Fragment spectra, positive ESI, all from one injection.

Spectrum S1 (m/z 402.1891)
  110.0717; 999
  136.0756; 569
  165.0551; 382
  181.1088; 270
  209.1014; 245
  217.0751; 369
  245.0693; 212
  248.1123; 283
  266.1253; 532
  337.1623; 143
No formula scored well. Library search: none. It comes off at 1.0 min.

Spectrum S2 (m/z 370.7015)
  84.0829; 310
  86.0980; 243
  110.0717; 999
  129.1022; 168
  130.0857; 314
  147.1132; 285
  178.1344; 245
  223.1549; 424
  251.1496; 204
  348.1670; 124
Fragments with one fitting formula: 86.0980 C5H12N+, 84.0829 C5H10N+. Often a marker: 86.0980 (leucine or isoleucine immonium), 84.0829 (lysine or pipecolate immonium); isomers are possible. No formula scored well. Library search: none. It comes off at 1.0 min.

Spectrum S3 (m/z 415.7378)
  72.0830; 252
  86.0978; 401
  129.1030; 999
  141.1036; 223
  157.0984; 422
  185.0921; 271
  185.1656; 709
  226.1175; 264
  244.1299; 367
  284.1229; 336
Fragments with one fitting formula: 86.0978 C5H12N+, 72.0830 C4H10N+. Often a marker: 86.0978 (leucine or isoleucine immonium); isomers are possible. No formula scored well. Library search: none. It comes off at 1.9 min.

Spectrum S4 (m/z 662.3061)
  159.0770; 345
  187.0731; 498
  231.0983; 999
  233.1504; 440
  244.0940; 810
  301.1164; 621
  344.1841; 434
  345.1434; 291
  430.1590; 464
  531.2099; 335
No formula scored well. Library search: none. It comes off at 2.2 min.

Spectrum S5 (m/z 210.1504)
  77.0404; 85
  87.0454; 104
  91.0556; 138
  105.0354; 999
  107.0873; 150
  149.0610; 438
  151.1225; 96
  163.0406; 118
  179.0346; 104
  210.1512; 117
Fragments with one fitting formula: 107.0873 C8H11+, 87.0454 C4H7O2+. Candidate ion formulas, none certain: C12H20NO2+ 0.30. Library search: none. It comes off at 2.5 min.

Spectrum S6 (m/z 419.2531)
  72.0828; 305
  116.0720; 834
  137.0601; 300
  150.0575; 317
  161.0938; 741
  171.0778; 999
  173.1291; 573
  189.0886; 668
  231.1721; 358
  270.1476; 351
[M+H]+ of C18H34N4O7; a weak lead is CC(C)CC(NC(=O)C(NC(=O)C(NC(=O)C(N)CO)C(C)O)C(C)C)C(=O)O or something close to it. Confidence 0.51. It comes off at 2.6 min.
Ranked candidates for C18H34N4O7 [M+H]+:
  CC(C)CC(NC(=O)C(NC(=O)C(NC(=O)C(N)CO)C(C)O)C(C)C)C(=O)O (0.22)
  CCC(C)C(NC(=O)C(NC(=O)C(NC(=O)C(N)CO)C(C)O)C(C)C)C(=O)O (in silico) (0.04)
  none of these (0.74)

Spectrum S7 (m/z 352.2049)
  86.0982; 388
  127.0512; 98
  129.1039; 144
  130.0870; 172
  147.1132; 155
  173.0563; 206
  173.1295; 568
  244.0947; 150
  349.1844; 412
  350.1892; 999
Fragments with one fitting formula: 86.0982 C5H12N+. Often a marker: 86.0982 (leucine or isoleucine immonium); isomers are possible. Candidate ion formulas, none certain: C18H30N3O2S+ 0.09. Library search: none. It comes off at 2.6 min.

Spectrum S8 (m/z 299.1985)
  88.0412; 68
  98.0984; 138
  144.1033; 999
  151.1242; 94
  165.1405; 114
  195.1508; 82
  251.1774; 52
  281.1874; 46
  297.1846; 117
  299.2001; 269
Candidate ion formulas, none certain: C15H27N2O4+ 0.72. If right, neutral C15H26N2O4, [M+H]+. Assuming C15H27N2O4+: assigned ions: 165.1405 C10H17N2+, 144.1033 C7H14NO2+, 98.0984 C6H12N+. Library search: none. It comes off at 2.7 min.

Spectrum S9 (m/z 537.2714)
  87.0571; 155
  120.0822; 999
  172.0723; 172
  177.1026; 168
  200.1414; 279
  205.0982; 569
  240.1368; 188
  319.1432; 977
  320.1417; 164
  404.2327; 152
Candidate ion formulas, none certain: C32H38N2NaO4+ 0.53; C29H37N4O6+ 0.19. If right, neutral C32H38N2O4, [M+Na]+. Assuming C32H38N2NaO4+: peaks explained: 200.1414 C12H19NNa+, 172.0723 C9H11NNaO+, 120.0822 C8H10N+. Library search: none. It comes off at 2.8 min.

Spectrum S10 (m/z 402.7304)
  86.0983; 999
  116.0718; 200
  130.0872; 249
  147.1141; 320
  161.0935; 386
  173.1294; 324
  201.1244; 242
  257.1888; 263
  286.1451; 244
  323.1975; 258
Fragments with one fitting formula: 116.0718 C5H10NO2+, 86.0983 C5H12N+. Often a marker: 86.0983 (leucine or isoleucine immonium); isomers are possible. No formula scored well. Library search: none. It comes off at 2.8 min.

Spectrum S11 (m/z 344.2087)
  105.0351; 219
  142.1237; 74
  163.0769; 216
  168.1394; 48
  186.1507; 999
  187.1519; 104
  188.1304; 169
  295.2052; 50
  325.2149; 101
Ion formula probably C17H30NO6+. This ion alone may not settle the call. Confidence 0.84. It comes off at 2.8 min.

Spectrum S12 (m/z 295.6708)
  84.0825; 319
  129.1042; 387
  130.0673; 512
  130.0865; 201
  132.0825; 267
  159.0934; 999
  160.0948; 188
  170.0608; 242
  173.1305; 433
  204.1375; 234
Fragments with one fitting formula: 84.0825 C5H10N+. Often a marker: 84.0825 (lysine or pipecolate immonium); isomers are possible. No formula scored well. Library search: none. It comes off at 2.9 min.

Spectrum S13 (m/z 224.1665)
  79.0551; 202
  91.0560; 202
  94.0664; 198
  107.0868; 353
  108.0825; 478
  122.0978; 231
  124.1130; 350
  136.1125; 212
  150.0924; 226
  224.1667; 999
Assigned ions: 124.1130 C8H14N+, 122.0978 C8H12N+, 108.0825 C7H10N+, 107.0868 C8H11+. Ion formula probably C13H22NO2+. Confidence 0.55. It comes off at 2.9 min.

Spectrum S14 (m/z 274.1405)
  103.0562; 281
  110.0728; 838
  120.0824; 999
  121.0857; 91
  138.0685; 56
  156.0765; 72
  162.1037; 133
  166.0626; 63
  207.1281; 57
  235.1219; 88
Candidate ion formulas, none certain: C11H20N3O5+ 0.22. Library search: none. It comes off at 3.3 min.

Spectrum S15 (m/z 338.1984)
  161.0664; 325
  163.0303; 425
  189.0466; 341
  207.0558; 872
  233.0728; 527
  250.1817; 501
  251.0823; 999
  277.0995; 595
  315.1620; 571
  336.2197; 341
No formula scored well. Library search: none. It comes off at 3.5 min.

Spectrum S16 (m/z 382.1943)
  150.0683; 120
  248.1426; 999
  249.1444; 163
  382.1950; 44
Candidate ion formulas, none certain: C24H29ClNO+ 0.58. If right, neutral C24H28ClNO, [M+H]+. Assuming C24H29ClNO+: fragment formulas: 248.1426 C18H18N+, 150.0683 C6H13ClNO+. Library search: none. It comes off at 3.5 min.

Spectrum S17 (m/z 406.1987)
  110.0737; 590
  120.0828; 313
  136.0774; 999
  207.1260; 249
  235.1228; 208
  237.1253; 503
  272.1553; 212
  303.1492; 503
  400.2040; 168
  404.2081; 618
No formula scored well. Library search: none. It comes off at 3.6 min.

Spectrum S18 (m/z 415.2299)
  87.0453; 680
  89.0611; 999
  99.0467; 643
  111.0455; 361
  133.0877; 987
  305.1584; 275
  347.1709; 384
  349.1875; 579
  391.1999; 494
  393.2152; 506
Neutral losses: C5H8 to 347.1709. Fragments with one fitting formula: 89.0611 C4H9O2+, 87.0453 C4H7O2+. Often a marker: 89.0611 (polyethylene glycol unit); isomers are possible. No formula scored well. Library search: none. It comes off at 3.6 min.

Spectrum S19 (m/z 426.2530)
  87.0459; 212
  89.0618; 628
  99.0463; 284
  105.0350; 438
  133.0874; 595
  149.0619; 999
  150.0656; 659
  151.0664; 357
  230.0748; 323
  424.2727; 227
Fragments with one fitting formula: 99.0463 C5H7O2+, 89.0618 C4H9O2+, 87.0459 C4H7O2+. Often a marker: 89.0618 (polyethylene glycol unit); isomers are possible. No formula scored well. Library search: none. It comes off at 3.7 min.

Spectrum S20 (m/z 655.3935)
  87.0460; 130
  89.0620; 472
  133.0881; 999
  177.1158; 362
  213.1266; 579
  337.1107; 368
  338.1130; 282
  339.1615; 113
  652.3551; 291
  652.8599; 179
Fragments with one fitting formula: 89.0620 C4H9O2+, 87.0460 C4H7O2+. Often a marker: 89.0620 (polyethylene glycol unit); isomers are possible. No formula scored well. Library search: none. It comes off at 4.0 min.

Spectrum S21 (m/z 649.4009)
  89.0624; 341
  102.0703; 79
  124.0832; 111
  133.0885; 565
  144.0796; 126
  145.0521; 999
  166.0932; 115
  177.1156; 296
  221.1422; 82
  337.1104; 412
No formula scored well. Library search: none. It comes off at 4.3 min.

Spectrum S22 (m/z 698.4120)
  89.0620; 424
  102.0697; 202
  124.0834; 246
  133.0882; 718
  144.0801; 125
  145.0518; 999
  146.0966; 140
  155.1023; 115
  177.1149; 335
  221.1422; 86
Fragments with one fitting formula: 89.0620 C4H9O2+. Often a marker: 89.0620 (polyethylene glycol unit); isomers are possible. No formula scored well. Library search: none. It comes off at 4.4 min.

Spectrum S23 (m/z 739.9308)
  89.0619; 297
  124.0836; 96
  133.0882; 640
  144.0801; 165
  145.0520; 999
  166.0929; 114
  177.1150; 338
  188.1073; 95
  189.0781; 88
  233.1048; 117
Fragments with one fitting formula: 89.0619 C4H9O2+. Often a marker: 89.0619 (polyethylene glycol unit); isomers are possible. No formula scored well. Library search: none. It comes off at 4.4 min.

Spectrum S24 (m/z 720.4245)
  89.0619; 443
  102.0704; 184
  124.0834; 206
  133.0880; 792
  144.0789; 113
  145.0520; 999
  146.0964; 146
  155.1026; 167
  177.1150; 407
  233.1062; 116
Fragments with one fitting formula: 89.0619 C4H9O2+. Often a marker: 89.0619 (polyethylene glycol unit); isomers are possible. No formula scored well. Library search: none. It comes off at 4.4 min.

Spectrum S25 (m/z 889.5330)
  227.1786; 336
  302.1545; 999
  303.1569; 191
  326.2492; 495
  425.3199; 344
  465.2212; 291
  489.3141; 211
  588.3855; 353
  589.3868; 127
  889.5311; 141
[M+H]+ of C47H68N8O9; a weak lead is CC(C)CC(N)C(=O)NC(CC(C)C)C(=O)NC(C(=O)NC(C(=O)NC(Cc1ccc(O)cc1)C(=O)N1CCCC1C(=O)NC(Cc1c[nH]c2ccccc12)C(=O)O)C(C)C)C(C)C or something close to it. Class: Polypeptides. Confidence 0.67. It comes off at 4.4 min.
Ranked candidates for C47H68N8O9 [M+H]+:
  CC(C)CC(N)C(=O)NC(CC(C)C)C(=O)NC(C(=O)NC(C(=O)NC(Cc1ccc(O)cc1)C(=O)N1CCCC1C(=O)NC(Cc1c[nH]c2ccccc12)C(=O)O)C(C)C)C(C)C (0.67)
  none of these (0.33)

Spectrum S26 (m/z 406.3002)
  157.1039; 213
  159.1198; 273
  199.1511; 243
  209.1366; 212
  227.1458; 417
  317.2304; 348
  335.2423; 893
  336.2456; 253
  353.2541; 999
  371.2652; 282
Neutral losses: H2O + NH3 to 371.2652. Fragments: 335.2423 C24H31O+, 317.2304 C24H29+, 199.1511 C15H19+. Tentatively CC(CCC(N)=O)C1CCC2C3C(O)CC4CC(O)CCC4(C)C3CC(=O)C12C (C24H39NO4, [M+H]+). Class: Steroids and steroid derivatives. Confidence 0.51. It comes off at 4.5 min.
Ranked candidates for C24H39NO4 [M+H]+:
  CC(CCC(N)=O)C1CCC2C3C(O)CC4CC(O)CCC4(C)C3CC(=O)C12C (0.51)
  none of these (0.49)

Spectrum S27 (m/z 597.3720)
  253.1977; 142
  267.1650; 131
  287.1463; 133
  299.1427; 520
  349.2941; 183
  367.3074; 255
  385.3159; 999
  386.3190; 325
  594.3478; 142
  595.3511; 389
Ion formula probably C32H53O10+. This ion alone may not settle the call. Confidence 0.73. It comes off at 4.8 min.

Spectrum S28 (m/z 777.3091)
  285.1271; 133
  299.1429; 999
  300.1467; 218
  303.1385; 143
C39H45N4O13+; most likely C39H44N4O13 as [M+H]+. No structure assigned. Class: Tetrapyrroles and derivatives. Confidence 0.77. It comes off at 4.8 min.

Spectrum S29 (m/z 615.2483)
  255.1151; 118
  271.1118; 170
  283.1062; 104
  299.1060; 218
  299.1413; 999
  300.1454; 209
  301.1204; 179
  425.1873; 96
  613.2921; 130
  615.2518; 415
Ion formula probably C33H35N4O8+. Confidence 0.52. It comes off at 5.8 min.

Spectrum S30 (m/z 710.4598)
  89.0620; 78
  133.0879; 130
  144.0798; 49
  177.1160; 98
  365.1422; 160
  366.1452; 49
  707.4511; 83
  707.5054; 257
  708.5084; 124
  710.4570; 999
No formula scored well. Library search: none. It comes off at 7.1 min.

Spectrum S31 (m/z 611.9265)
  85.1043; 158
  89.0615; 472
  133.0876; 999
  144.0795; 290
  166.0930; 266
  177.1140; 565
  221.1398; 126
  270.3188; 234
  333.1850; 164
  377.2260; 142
Fragments with one fitting formula: 89.0615 C4H9O2+. Often a marker: 89.0615 (polyethylene glycol unit); isomers are possible. No formula scored well. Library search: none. It comes off at 7.8 min.

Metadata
Source: Homo sapiens
Mass spectrometer: maXis
Preparation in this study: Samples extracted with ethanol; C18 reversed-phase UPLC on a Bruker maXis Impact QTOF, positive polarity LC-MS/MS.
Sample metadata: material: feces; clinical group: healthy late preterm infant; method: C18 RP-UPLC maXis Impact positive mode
